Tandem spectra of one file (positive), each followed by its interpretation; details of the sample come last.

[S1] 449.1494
83.0494   24 = C5H7O+; 147.1176   3; 163.0160   3; 175.0158   4; 259.1698   7 = C17H23O2+; 260.9937   6; 337.0241   79 = C11H15O8P2+; 393.0870   100 = C15H23O8P2+ loss of C4H8
Annotation: Tentatively CC(C)(C)c1ccc(OP2(=O)OCC3(COP(=O)(O)OC3)CO2)c(C(C)(C)C)c1 (C19H30O8P2, [M+H]+). RT 8.3 min.
Candidates for C19H30O8P2 [M+H]+, with the chance of each: 0.50 CC(C)(C)c1ccc(OP2(=O)OCC3(COP(=O)(O)OC3)CO2)c(C(C)(C)C)c1 | 0.50 something else

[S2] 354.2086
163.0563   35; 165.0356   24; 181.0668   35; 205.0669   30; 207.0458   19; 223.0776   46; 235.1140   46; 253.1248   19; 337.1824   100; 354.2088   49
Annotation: Losses from the precursor: NH3 to 337.1824. RT 8.8 min.

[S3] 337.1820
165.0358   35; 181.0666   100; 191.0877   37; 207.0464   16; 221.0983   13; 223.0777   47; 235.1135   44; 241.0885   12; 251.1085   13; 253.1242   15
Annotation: No confident match or formula. RT 8.9 min.

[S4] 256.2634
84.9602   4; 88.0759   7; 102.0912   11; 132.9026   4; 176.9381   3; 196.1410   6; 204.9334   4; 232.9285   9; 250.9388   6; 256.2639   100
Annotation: Best ion formula, uncertain: C16H34NO+. This spectrum alone may not be enough to confirm it. RT 8.9 min.

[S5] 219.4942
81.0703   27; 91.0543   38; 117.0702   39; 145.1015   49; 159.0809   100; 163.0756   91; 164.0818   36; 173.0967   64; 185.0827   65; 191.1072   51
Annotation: No confident match or formula. RT 8.9 min.

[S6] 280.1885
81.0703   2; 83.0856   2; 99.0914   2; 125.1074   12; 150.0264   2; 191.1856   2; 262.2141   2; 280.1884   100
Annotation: The ion is C14H27NNaO3+. This ion alone may not settle the call. RT 9.0 min.

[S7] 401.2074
135.0805   7 = C9H11O+; 145.0652   2; 147.0807   4; 161.0962   5 = C11H13O+; 173.0964   48 = C12H13O+; 191.1069   17 = C12H15O2+; 234.1130   100 = C13H16NO3+; 357.1362   5
Annotation: C22H29N2O5+; most likely C22H28N2O5 as [M+H]+. No structure assigned. RT 9.1 min.
Candidates for C22H28N2O5 [M+H]+, with the chance of each: 0.20 CC(Cc1ccc(OCC2CNC(=O)O2)cc1)NCC(O)COc1ccccc1 (in silico) | 0.80 something else

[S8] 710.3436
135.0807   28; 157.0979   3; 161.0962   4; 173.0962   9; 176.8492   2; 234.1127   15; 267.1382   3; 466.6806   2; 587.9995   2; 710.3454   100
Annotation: Fragments with one fitting formula: 135.0807 C9H11O+. Ranked ion formulas (unconfirmed): C28H56NO19+ 0.10. RT 9.1 min.

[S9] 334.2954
86.0603   3 = C4H8NO+; 88.0760   9 = C4H10NO+; 104.0706   3 = C4H10NO2+; 166.1079   4 = C6H16NO4+; 242.2483   27 = C15H32NO+ loss of C3H8O3; 275.1638   5; 286.2750   11 = C17H36NO2+ loss of CH4O2; 293.1752   5; 311.1864   4; 334.2960   100 = precursor
Annotation: C18H40NO4+; most likely C18H39NO4 as [M+H]+. No structure assigned. RT 9.1 min.
Candidates for C18H39NO4 [M+H]+, with the chance of each: 0.12 CCCCCCCCCCCC[N+]([O-])(CCO)CCOCCO (in silico) | 0.11 3-[2,3-dihydroxypropyl(dodecyl)amino]propane-1,2-diol, CCCCCCCCCCCCN(CC(O)CO)CC(O)CO | 0.77 something else

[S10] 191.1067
93.0699   7 = C7H9+ loss of C5H6O2; 105.9631   13; 107.0858   8 = C8H11+ loss of C4H4O2; 121.1016   6 = C9H13+ loss of C3H2O2; 135.1167   7 = C10H15+ loss of C2O2; 145.1013   7 = C11H13+ loss of CH2O2; 149.0962   5 = C10H13O+ loss of C2H2O; 163.1122   13 = C11H15O+ loss of CO; 175.0753   5 = C11H11O2+ loss of CH4; 191.1068   100 = precursor
Annotation: The ion is C12H15O2+. RT 9.3 min.

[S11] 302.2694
84.0446   5 = C4H6NO+; 88.0761   10 = C4H10NO+; 102.0917   4 = C5H12NO+; 158.1179   20 = C8H16NO2+; 228.1235   14; 230.2486   12 = C14H32NO+ loss of C3H4O2; 256.2639   23 = C16H34NO+ loss of CH2O2; 267.1956   7; 274.2003   4; 302.2696   100 = precursor
Annotation: C17H36NO3+; most likely C17H35NO3 as [M+H]+. No structure assigned. RT 9.4 min.

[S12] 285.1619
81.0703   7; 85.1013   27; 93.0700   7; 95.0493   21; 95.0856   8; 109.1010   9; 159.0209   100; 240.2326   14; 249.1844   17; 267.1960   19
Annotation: Losses from the precursor: HCl to 249.1844. Fragments with one fitting formula: 109.1010 C8H13+, 95.0856 C7H11+, 95.0493 C6H7O+, 93.0700 C7H9+, 85.1013 C6H13+, 81.0703 C6H9+. Ranked ion formulas (unconfirmed): C16H26ClO2+ 0.17. RT 9.4 min.

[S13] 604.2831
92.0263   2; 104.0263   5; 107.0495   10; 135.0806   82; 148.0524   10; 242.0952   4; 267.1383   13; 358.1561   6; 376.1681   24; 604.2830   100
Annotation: Fragments with one fitting formula: 135.0806 C9H11O+, 107.0495 C7H7O+. Ranked ion formulas (unconfirmed): C35H43NO6P+ 0.25. RT 9.4 min.

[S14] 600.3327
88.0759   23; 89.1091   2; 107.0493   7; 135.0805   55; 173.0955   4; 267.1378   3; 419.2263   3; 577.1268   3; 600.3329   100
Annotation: Fragments with one fitting formula: 135.0805 C9H11O+, 107.0493 C7H7O+, 88.0759 C4H10NO+. RT 9.5 min.

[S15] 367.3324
107.0494   3 = C7H7O+; 109.1013   4 = C8H13+; 149.1323   4 = C11H17+; 159.0206   7; 166.1592   6 = C11H20N+; 183.1856   55 = C11H23N2+; 285.1615   5; 349.3223   42 = C22H41N2O+ loss of H2O; 353.6931   4; 367.3322   100 = precursor
Annotation: [M+H]+ of C22H42N2O2, probably 1,13-diazacyclotetracosane-2,14-dione, O=C1CCCCCCCCCCNC(=O)CCCCCCCCCCN1. RT 9.5 min.
Candidates for C22H42N2O2 [M+H]+, with the chance of each: 0.74 1,13-diazacyclotetracosane-2,14-dione, O=C1CCCCCCCCCCNC(=O)CCCCCCCCCCN1 | 0.26 something else

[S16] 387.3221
83.0494   5 = C5H7O+; 115.0868   100 = C5H11N2O+; 116.0708   9 = C5H10NO2+; 175.0157   25; 268.2637   6 = C17H34NO+; 275.0682   6; 331.1310   44; 351.3011   10 = C21H39N2O2+ loss of 2 H2O; 369.3115   11 = C21H41N2O3+ loss of H2O; 387.3224   7 = precursor
Annotation: Tentatively 3-hydroxyhexadecanoyl ornithine, CCCCCCCCCCCCCC(O)CC(=O)NC(CCCN)C(=O)O or a related isomer (C21H42N2O4, [M+H]+). RT 9.6 min.
Candidates for C21H42N2O4 [M+H]+, with the chance of each: 0.19 3-hydroxyhexadecanoyl ornithine, CCCCCCCCCCCCCC(O)CC(=O)NC(CCCN)C(=O)O | 0.81 something else

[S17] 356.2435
199.0604   37 = C9H11O5+; 209.1180   27 = C12H17O3+; 255.1239   31 = C13H19O5+; 265.1802   75 = C16H25O3+ loss of C3H9NO2; 269.0702   27; 287.0800   38; 309.9011   22; 311.1857   100 = C17H27O5+ loss of C2H7N; 315.1563   27; 356.2447   99 = precursor
Annotation: Best ion formula, uncertain: C19H34NO5+. RT 9.8 min.

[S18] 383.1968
99.0443   5 = C5H7O2+; 100.0394   4; 107.0493   5 = C7H7O+; 109.1014   6 = C8H13+; 135.0805   7 = C9H11O+; 147.0805   4 = C10H11O+; 161.0812   7 = C7H13O4+; 173.0963   37 = C12H13O+; 234.1129   100 = C13H16NO3+; 267.1227   6
Annotation: C22H27N2O4+; most likely C22H26N2O4 as [M+H]+. No structure assigned. RT 9.9 min.

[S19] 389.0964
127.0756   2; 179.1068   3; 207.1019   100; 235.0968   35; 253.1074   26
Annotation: Ranked ion formulas (unconfirmed): C16H18N2NaO8+ 0.13. RT 9.9 min.

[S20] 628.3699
83.0493   7 = C5H7O+; 99.0443   6 = C5H7O2+; 181.0500   11 = C9H9O4+; 183.1017   7 = C10H15O3+; 209.1174   39 = C12H17O3+; 237.1124   100 = C13H17O4+; 293.1750   35 = C17H25O4+; 301.1653   13 = C15H25O6+; 411.2377   27 = C22H35O7+; 593.3333   62 = C32H49O10+ loss of H2O + NH3
Annotation: C32H54NO11+; most likely C32H50O11 as [M+NH4]+. No structure assigned. RT 10.1 min.

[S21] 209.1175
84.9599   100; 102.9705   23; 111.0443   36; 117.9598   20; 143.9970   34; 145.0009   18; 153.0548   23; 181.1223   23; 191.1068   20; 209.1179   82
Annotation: The ion is C12H17O3+. RT 10.1 min.

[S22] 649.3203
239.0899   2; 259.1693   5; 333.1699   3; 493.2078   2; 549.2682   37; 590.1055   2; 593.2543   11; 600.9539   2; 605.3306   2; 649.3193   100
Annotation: Ranked ion formulas (unconfirmed): C32H50NaO12+ 0.31. RT 10.1 min.

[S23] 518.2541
100.0395   4 = C4H6NO2+; 107.0492   8 = C7H7O+; 135.0806   66 = C9H11O+; 145.1014   4; 147.0805   6 = C10H11O+; 161.0964   10 = C11H13O+; 173.0963   43 = C12H13O+; 234.1128   100 = C13H16NO3+; 325.1804   13 = C21H25O3+; 518.2525   5 = precursor
Annotation: Best ion formula, uncertain: C31H36NO6+. RT 10.1 min.
Candidates for C31H35NO6 [M+H]+, with the chance of each: 0.13 C=CCc1ccccc1OCC(O)COc1ccc(C(C)(C)c2ccc(OCC3CNC(=O)O3)cc2)cc1 (in silico) | 0.87 something else

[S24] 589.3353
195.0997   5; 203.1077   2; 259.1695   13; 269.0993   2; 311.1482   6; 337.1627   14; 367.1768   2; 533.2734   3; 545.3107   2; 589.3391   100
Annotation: Losses from the precursor: C4H8 to 533.2734. RT 10.2 min.

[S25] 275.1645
95.0856   2 = C7H11+; 109.1013   1 = C8H13+; 121.1014   2 = C9H13+; 135.1165   2 = C10H15+; 215.0525   2; 219.1018   2 = C13H15O3+ loss of C4H8; 245.0644   5; 257.1905   2; 259.1341   3 = C16H19O3+ loss of CH4; 275.1648   100 = precursor
Annotation: The ion is C17H23O3+. RT 10.3 min.

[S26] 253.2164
81.0701   50 = C6H9+; 83.0857   31 = C6H11+; 95.0856   86 = C7H11+; 97.1014   24 = C7H13+; 109.1012   55 = C8H13+; 121.1010   23 = C9H13+; 123.1169   29 = C9H15+; 235.1331   100; 235.2056   28 = C16H27O+ loss of H2O; 253.2166   76 = precursor
Annotation: The ion is C16H29O2+. RT 10.3 min.

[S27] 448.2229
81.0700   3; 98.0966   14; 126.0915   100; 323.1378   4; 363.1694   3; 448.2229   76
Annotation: Fragments with one fitting formula: 126.0915 C7H12NO+, 98.0966 C6H12N+. RT 10.8 min.

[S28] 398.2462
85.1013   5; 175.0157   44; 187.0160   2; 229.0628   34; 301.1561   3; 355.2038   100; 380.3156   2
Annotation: Ranked ion formulas (unconfirmed): C21H37NO4P+ 0.62. If C21H37NO4P+: fragments: 355.2038 C19H32O4P+, 229.0628 C10H14O4P+, 175.0157 C6H8O4P+, 85.1013 C6H13+. RT 10.8 min.

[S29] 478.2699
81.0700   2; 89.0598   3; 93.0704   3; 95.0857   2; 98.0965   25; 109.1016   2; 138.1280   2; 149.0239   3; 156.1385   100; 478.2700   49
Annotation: Fragments with one fitting formula: 156.1385 C9H18NO+, 98.0965 C6H12N+. Ranked ion formulas (unconfirmed): C28H36N3O4+ 0.10. RT 11.2 min.

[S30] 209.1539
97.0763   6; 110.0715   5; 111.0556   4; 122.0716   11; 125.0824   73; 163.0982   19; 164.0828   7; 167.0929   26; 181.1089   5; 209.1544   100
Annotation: The ion is C13H21O2+. This scan alone may not settle the call. Some main peaks are unassigned, so the spectrum may be mixed. RT 11.3 min.

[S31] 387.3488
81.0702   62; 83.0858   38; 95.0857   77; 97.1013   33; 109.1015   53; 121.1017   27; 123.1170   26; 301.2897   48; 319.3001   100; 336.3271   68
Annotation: Fragments with one fitting formula: 123.1170 C9H15+, 121.1017 C9H13+, 109.1015 C8H13+, 97.1013 C7H13+, 95.0857 C7H11+, 83.0858 C6H11+, 81.0702 C6H9+. RT 12.0 min.

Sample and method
Instrument: Q Exactive
This injection: run type: blank
Data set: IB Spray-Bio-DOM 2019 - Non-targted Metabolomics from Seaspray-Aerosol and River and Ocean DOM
